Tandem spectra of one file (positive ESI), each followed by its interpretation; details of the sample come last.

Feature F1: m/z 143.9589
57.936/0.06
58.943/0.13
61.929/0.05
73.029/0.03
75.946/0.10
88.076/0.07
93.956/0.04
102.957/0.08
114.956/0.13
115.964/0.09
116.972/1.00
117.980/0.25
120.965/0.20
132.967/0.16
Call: Reads as inorganic or metal-containing ion. RT 484 s.

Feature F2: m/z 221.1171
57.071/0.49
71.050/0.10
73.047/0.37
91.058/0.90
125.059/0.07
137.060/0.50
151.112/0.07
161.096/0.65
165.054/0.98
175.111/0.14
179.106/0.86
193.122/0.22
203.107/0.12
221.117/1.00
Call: Ion C13H17O3+, likely [M+H]+ of C13H16O3; structure open. RT 330 s.
Annotated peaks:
57.071 C4H9+ loss of C9H8O3
71.050 C4H7O+ loss of C9H10O2
125.059 C7H9O2+ loss of C6H8O
137.060 C8H9O2+ loss of C5H8O
151.112 C10H15O+ loss of C3H2O2
161.096 C11H13O+ loss of C2H4O2
165.054 C9H9O3+ loss of C4H8
175.111 C12H15O+ loss of CH2O2
179.106 C11H15O2+ loss of C2H2O
193.122 C12H17O2+ loss of CO
203.107 C13H15O2+ loss of H2O
221.117 C13H17O3+ (precursor)

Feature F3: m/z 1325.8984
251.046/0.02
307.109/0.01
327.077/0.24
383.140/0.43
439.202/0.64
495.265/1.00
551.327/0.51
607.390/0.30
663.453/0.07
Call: Likely Tris(2,4-di-tert-butylphenyl)phosphate, CC(C)(C)c1ccc(OP(=O)(Oc2ccc(C(C)(C)C)cc2C(C)(C)C)Oc2ccc(C(C)(C)C)cc2C(C)(C)C)c(C(C)(C)C)c1 (C42H63O4P, [2M+H]+). Likely class: Organic phosphoric acids and derivatives. Another ion of the same compound would help confirm this. RT 356 s.
Annotated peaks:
383.140 C15H29O7P2+
439.202 C19H37O7P2+
495.265 C23H45O7P2+

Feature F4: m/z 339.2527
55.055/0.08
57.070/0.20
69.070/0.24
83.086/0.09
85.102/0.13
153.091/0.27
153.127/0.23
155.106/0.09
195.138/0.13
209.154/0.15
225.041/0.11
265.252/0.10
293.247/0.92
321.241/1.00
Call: Ion C20H35O4+, likely [M+H]+ of C20H34O4; structure open. RT 330 s.
Annotated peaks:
55.055 C4H7+
57.070 C4H9+
69.070 C5H9+
83.086 C6H11+
85.102 C6H13+
153.091 C9H13O2+ loss of C11H22O2
153.127 C10H17O+ loss of C10H18O3
155.106 C9H15O2+ loss of C11H20O2
195.138 C12H19O2+ loss of C8H16O2
209.154 C13H21O2+ loss of C7H14O2
265.252 C18H33O+ loss of C2H2O3
293.247 C19H33O2+ loss of CH2O2

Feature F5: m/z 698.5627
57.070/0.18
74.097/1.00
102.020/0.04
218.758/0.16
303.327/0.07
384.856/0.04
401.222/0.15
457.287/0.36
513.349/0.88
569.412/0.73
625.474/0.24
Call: Candidate ion formulas, none certain: C44H77NO3P+ 0.25. Small ions: 74.097 C4H12N+. RT 400 s.

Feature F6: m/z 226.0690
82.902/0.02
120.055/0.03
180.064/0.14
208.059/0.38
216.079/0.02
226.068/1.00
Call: The ion is C13H9N2O2+. The selected precursor is its M+1 isotope peak. RT 232 s.

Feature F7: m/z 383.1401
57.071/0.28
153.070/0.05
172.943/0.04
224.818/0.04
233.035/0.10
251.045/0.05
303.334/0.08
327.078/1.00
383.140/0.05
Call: Tentatively (2-tert-butylphenyl) diphenyl phosphate, CC(C)(C)c1ccccc1OP(=O)(Oc1ccccc1)Oc1ccccc1 or a related isomer (C22H23O4P, [M+H]+). RT 354 s.
Annotated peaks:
57.071 C4H9+
153.070 C12H9+
327.078 C18H16O4P+ loss of C4H8
383.140 C22H24O4P+ (precursor)
Chance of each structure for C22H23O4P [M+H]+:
31% (2-tert-butylphenyl) diphenyl phosphate, CC(C)(C)c1ccccc1OP(=O)(Oc1ccccc1)Oc1ccccc1
22% (4-tert-butylphenyl) diphenyl phosphate, CC(C)(C)c1ccc(OP(=O)(Oc2ccccc2)Oc2ccccc2)cc1
47% other

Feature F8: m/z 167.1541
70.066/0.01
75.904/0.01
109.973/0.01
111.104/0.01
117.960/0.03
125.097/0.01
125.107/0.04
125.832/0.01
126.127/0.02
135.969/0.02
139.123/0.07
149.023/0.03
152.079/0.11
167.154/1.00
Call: Tentative composition C10H19N2+. RT 338 s.

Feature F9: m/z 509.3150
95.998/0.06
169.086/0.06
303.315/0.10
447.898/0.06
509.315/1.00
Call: The ion is C30H47NaO3P+. Another ion of the same compound would help confirm this. RT 386 s.

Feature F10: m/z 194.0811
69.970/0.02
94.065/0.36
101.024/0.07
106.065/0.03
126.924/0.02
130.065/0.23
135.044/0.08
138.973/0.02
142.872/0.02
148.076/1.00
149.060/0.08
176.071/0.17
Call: Tentatively 4-Anilino-4-oxobutanoic acid, O=C(O)CCC(=O)Nc1ccccc1 (C10H11NO3, [M+H]+). RT 137 s.
Annotated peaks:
94.065 C6H8N+ loss of C4H4O3
101.024 C4H5O3+ loss of C6H7N
130.065 C9H8N+ loss of CH2O2 + H2O
135.044 C8H7O2+ loss of C2H5NO
148.076 C9H10NO+ loss of CH2O2
149.060 C9H9O2+ loss of CH3NO
176.071 C10H10NO2+ loss of H2O
Chance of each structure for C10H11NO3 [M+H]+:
56% 4-Anilino-4-oxobutanoic acid, O=C(O)CCC(=O)Nc1ccccc1
44% other

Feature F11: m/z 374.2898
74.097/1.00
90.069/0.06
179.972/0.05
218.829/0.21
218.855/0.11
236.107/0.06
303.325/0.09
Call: Ion C20H40NO5+, likely [M+H]+ of C20H39NO5; structure open. RT 302 s.
Annotated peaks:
74.097 C4H12N+
Chance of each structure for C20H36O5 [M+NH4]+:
15% PGF1alpha (LMFA03010137), CCCCCC(O)C=CC1C(O)CC(O)C1CCCCCCC(=O)O
85% other

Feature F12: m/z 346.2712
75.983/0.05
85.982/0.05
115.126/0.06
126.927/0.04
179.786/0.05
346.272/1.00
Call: The ion is C20H37NNaO2+. Another ion of the same compound would help confirm this. RT 340 s.

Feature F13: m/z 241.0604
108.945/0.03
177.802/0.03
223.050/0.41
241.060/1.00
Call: Tentative composition C13H9N2O3+. RT 199 s.
Annotated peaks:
223.050 C13H7N2O2+ loss of H2O
241.060 C13H9N2O3+ (precursor)
Chance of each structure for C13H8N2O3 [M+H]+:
27% 6-hydroxyphenazine-1-carboxylic acid, O=C(O)c1cccc2nc3c(O)cccc3nc12
5% 9-hydroxyphenazine-1-carboxylic acid, O=C(O)c1cccc2nc3cccc(O)c3nc12
68% other

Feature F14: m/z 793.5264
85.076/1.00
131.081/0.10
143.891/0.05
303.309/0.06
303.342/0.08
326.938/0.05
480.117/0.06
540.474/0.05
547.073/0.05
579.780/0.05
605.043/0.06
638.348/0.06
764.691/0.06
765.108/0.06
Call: Small ions: 131.081 C5H11N2O2+, 85.076 C4H9N2+. RT 365 s.

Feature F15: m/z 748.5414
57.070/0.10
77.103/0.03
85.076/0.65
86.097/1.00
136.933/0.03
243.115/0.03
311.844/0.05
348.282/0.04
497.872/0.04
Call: Small ions: 86.097 C5H12N+, 85.076 C4H9N2+. Commonly read as 86.097 (leucine or isoleucine immonium), though other structures fit. RT 369 s.

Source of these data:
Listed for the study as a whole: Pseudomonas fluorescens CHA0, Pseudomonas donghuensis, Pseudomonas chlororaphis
Mass spectrometer: Q Exactive HF
Preparation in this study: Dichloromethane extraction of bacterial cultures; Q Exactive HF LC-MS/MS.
Extract: dichloromethane
Data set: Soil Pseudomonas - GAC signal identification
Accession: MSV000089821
